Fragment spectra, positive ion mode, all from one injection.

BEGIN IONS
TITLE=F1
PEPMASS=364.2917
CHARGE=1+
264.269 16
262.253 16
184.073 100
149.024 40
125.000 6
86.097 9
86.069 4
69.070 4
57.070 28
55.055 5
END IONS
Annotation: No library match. No confident formula. Elutes at 9.5 min.

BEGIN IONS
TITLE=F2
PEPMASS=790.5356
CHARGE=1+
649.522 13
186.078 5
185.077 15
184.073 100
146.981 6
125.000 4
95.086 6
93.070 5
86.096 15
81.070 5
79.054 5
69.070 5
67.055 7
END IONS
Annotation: Ion formula probably C45H77NO8P+. Likely class: Glycerophospholipids. Confidence 0.86. Elutes at 9.8 min.
Peak formulas, by exact mass: 67.055 C5H7+ | 69.070 C5H9+ | 79.054 C6H7+ | 81.070 C6H9+ | 86.096 C5H12N+ | 93.070 C7H9+ | 95.086 C7H11+ | 184.073 C5H15NO4P+

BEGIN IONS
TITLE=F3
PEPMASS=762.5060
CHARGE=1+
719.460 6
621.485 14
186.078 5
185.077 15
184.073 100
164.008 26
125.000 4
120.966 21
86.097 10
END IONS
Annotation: Ion formula probably C41H74NNaO8P+. A better scan would help confirm this. Confidence 0.75. Elutes at 10.1 min.
Peak formulas, by exact mass: 86.097 C5H12N+ | 164.008 C2H8NNaO4P+ | 621.485 C39H66NaO4+

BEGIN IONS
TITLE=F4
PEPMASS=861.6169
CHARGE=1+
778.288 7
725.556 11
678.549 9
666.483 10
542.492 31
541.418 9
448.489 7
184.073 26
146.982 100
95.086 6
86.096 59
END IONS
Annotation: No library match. No confident formula. Elutes at 10.1 min.

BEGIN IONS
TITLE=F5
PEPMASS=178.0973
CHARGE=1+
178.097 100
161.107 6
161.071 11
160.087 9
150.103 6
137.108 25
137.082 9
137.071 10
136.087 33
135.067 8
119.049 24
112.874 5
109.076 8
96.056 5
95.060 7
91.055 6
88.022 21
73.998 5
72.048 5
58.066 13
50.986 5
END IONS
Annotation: Likely formula C9H11N3O ([M+H]+, ion C9H12N3O+). Confidence 0.81. Elutes at 10.6 min.
Peak formulas, by exact mass: 58.066 C3H8N+ | 91.055 C7H7+ | 95.060 C5H7N2+ | 96.056 C4H6N3+ | 109.076 C6H9N2+ | 119.049 C8H7O+ | 135.067 C8H9NO+• | 136.087 C7H10N3+ | 137.071 C7H9N2O+ | 150.103 C8H12N3+ | 160.087 C9H10N3+ | 161.071 C9H9N2O+ | 178.097 C9H12N3O+ precursor

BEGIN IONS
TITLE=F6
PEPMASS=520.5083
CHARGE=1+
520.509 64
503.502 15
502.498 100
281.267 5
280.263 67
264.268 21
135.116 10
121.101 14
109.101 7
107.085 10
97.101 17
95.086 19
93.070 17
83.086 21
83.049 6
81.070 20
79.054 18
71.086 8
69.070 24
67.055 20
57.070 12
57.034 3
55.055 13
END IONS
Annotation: Likely formula C34H67NO3 ([M+H-H2O]+, ion C34H66NO2+). Confidence 0.92. Elutes at 11.0 min.
Peak formulas, by exact mass: 55.055 C4H7+ | 57.070 C4H9+ | 67.055 C5H7+ | 69.070 C5H9+ | 71.086 C5H11+ | 79.054 C6H7+ | 81.070 C6H9+ | 83.049 C5H7O+ | 83.086 C6H11+ | 93.070 C7H9+ | 95.086 C7H11+ | 97.101 C7H13+ | 107.085 C8H11+ | 109.101 C8H13+ | 121.101 C9H13+ | 135.116 C10H15+ | 264.268 C18H34N+ | 280.263 C18H34NO+ | 502.498 C34H64NO+ | 520.509 C34H66NO2+ precursor

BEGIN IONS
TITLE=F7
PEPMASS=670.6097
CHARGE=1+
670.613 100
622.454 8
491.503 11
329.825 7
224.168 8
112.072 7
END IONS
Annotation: Ion formula probably C42H81NNaO3+. Another ion of the same compound would help confirm this. Elutes at 11.3 min.

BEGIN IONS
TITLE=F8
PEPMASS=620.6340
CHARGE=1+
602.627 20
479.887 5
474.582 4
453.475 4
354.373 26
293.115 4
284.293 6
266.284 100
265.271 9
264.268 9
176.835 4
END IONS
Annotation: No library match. Ranked ion formulas (unconfirmed): C41H82NO2+ (score 0.90, explains 39%). If C41H82NO2+: fragments: 354.373 C23H48NO+, 266.284 C18H36N+, 264.268 C18H34N+. Elutes at 12.6 min.

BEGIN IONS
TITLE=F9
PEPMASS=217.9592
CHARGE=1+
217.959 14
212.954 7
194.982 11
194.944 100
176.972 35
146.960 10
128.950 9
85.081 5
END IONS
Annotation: Reads as inorganic or metal-containing ion. Confidence 0.80. Elutes at 14.4 min.

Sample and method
Mass spectrometer: Q Exactive
Sample: method: Kinetex 1.3 um C18; run type: blank
Project: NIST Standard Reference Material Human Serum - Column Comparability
Keywords: GNPS, NIST, Serum, Chromatography
